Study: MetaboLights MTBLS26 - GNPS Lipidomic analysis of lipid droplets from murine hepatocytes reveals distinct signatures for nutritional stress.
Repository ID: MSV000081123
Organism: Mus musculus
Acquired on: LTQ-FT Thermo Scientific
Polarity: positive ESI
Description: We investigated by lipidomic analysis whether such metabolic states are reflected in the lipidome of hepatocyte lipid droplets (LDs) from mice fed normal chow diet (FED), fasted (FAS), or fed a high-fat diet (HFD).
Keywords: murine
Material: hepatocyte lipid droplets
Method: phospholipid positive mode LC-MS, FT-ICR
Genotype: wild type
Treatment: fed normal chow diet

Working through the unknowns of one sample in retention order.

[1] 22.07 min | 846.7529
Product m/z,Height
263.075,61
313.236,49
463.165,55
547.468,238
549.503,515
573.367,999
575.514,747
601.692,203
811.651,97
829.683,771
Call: Fragments: 547.468 C35H63O4+, 313.236 C18H33O4+. Best ion formula, uncertain: C53H100NO6+. Much of the strong signal is not assigned to this ion.

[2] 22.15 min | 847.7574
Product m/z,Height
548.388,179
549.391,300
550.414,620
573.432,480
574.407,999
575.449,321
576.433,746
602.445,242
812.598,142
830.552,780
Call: Best ion formula, uncertain: C53H100NO6+. The selected precursor is its M+1 isotope peak.

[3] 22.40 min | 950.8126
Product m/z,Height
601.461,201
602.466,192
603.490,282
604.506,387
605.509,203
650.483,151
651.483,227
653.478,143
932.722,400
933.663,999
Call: Best ion formula, uncertain: C61H106NO6+. The selected precursor is its M+2 isotope peak.

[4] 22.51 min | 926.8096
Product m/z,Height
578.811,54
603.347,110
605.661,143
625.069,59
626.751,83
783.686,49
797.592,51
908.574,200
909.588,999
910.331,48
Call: Best ion formula, uncertain: C59H108NO6+. This scan alone may not settle the call. Much of the strong signal is not assigned to this ion.

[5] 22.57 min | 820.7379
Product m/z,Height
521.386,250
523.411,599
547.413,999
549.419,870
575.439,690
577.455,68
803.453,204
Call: Best ion formula, uncertain: C51H98NO6+. This scan alone may not settle the call. Much of the strong signal is not assigned to this ion.

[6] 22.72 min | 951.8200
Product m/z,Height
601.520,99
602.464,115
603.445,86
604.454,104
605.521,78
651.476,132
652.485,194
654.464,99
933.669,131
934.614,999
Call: Best ion formula, uncertain: C61H108NO6+. The selected precursor is its M+1 isotope peak.

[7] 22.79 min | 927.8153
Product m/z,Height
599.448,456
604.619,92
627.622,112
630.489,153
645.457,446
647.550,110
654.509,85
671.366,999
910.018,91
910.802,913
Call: Best ion formula, uncertain: C59H108NO6+. The selected precursor is its M+1 isotope peak.

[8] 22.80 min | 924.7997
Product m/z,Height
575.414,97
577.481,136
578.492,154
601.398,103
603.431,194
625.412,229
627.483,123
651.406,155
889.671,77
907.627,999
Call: Best ion formula, uncertain: C59H106NO6+. Much of the strong signal is not assigned to this ion.

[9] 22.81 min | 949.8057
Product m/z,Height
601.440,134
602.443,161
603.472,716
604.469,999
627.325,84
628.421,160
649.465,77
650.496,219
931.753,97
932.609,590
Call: Best ion formula, uncertain: C61H106NO6+. The selected precursor is its M+1 isotope peak.

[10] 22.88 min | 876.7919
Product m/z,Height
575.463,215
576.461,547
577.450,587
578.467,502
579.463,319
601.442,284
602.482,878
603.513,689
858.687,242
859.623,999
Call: Best ion formula, uncertain: C55H104NO6+. The selected precursor is its M+2 isotope peak.

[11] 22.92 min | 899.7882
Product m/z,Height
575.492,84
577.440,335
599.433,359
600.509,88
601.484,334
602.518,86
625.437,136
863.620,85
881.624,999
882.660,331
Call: Best ion formula, uncertain: C57H104NO6+. The selected precursor is its M+1 isotope peak.

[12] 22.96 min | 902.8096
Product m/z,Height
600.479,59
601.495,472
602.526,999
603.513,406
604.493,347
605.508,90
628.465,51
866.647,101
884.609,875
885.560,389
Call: Best ion formula, uncertain: C57H108NO6+. This scan alone may not settle the call. Much of the strong signal is not assigned to this ion.

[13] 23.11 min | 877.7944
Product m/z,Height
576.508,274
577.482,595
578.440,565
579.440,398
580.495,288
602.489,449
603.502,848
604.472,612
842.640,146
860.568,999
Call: Best ion formula, uncertain: C54H105N2O6+. Another ion of the same compound would help confirm this. Much of the strong signal is not assigned to this ion.

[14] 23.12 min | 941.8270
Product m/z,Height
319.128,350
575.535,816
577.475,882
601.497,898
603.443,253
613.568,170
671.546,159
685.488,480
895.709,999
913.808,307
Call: Best ion formula, uncertain: C59H109N2O6+. Another ion of the same compound would help confirm this.

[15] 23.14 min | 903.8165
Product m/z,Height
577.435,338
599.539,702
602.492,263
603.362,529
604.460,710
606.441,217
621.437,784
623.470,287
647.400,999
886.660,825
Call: Best ion formula, uncertain: C57H108NO6+. The selected precursor is its M+1 isotope peak.

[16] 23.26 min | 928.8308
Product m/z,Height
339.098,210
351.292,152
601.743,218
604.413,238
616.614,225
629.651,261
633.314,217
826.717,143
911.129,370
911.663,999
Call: Best ion formula, uncertain: C59H110NO6+. Much of the strong signal is not assigned to this ion.

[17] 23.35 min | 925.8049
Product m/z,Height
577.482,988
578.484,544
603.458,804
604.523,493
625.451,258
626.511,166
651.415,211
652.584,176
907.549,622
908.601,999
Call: Best ion formula, uncertain: C59H106NO6+. The selected precursor is its M+1 isotope peak.

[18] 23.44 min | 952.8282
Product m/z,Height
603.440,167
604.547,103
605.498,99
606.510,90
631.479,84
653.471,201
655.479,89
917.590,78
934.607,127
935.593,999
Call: Best ion formula, uncertain: C61H110NO6+. Much of the strong signal is not assigned to this ion.

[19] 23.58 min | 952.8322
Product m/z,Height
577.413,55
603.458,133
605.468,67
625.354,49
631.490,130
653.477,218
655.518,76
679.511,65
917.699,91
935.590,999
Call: Peaks explained: 631.490 C39H67O6+, 603.458 C37H63O6+. Best ion formula, uncertain: C61H110NO6+. Much of the strong signal is not assigned to this ion.

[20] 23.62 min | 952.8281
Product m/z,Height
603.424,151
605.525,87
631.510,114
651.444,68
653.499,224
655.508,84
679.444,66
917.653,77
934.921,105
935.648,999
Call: Best ion formula, uncertain: C61H110NO6+. This scan alone may not settle the call. Much of the strong signal is not assigned to this ion.

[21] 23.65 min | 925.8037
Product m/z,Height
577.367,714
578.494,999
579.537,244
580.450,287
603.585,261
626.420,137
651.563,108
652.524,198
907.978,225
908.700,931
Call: Best ion formula, uncertain: C59H106NO6+. The selected precursor is its M+1 isotope peak.

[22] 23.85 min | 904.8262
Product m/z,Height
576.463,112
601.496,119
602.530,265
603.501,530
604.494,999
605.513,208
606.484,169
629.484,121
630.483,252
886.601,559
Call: Best ion formula, uncertain: C57H110NO6+. This scan alone may not settle the call. Much of the strong signal is not assigned to this ion.

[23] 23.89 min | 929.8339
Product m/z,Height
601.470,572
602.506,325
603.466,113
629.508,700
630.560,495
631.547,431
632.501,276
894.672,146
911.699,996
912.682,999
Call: Best ion formula, uncertain: C59H110NO6+. The selected precursor is its M+1 isotope peak.

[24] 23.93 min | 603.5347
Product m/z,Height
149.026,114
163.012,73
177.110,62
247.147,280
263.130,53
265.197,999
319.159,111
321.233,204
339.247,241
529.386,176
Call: Best ion formula, uncertain: C39H71O4+. This scan alone may not settle the call.

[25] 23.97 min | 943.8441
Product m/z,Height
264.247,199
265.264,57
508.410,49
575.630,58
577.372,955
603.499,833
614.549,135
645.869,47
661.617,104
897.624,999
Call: Best ion formula, uncertain: C59H111N2O6+. Another ion of the same compound would help confirm this. Much of the strong signal is not assigned to this ion.

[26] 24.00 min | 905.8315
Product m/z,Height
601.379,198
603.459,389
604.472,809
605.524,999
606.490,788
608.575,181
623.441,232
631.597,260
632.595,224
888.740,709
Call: Best ion formula, uncertain: C57H110NO6+. The selected precursor is its M+1 isotope peak.

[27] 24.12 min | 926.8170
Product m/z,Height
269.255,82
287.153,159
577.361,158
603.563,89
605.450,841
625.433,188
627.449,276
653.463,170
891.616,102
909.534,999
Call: Best ion formula, uncertain: C59H108NO6+. Much of the strong signal is not assigned to this ion.

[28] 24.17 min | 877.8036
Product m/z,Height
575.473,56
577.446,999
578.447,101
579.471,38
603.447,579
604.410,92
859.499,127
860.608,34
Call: Best ion formula, uncertain: C54H105N2O6+. Another ion of the same compound would help confirm this. Much of the strong signal is not assigned to this ion.

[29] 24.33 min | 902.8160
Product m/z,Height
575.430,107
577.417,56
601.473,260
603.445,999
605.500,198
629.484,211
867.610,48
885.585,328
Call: Best ion formula, uncertain: C57H108NO6+. This scan alone may not settle the call. Much of the strong signal is not assigned to this ion.

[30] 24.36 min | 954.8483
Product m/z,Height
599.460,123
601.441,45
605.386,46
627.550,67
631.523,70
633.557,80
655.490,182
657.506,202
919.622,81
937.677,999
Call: Best ion formula, uncertain: C61H112NO6+. Much of the strong signal is not assigned to this ion.

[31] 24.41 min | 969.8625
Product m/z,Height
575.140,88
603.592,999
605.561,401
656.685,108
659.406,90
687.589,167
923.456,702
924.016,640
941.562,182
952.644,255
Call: Best ion formula, uncertain: C61H113N2O6+. Another ion of the same compound would help confirm this. Much of the strong signal is not assigned to this ion.

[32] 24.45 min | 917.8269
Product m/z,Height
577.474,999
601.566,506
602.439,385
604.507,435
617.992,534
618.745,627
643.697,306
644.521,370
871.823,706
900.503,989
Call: Precursor loses CH2O2 to 871.823. Best ion formula, uncertain: C57H109N2O6+. Another ion of the same compound would help confirm this.

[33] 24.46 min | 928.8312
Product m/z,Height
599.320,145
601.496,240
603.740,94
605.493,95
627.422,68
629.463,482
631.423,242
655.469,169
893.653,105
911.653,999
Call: Best ion formula, uncertain: C59H110NO6+. Much of the strong signal is not assigned to this ion.

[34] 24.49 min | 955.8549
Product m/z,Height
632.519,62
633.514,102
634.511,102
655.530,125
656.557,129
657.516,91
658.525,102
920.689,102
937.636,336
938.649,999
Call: Best ion formula, uncertain: C61H112NO6+. The selected precursor is its M+1 isotope peak.
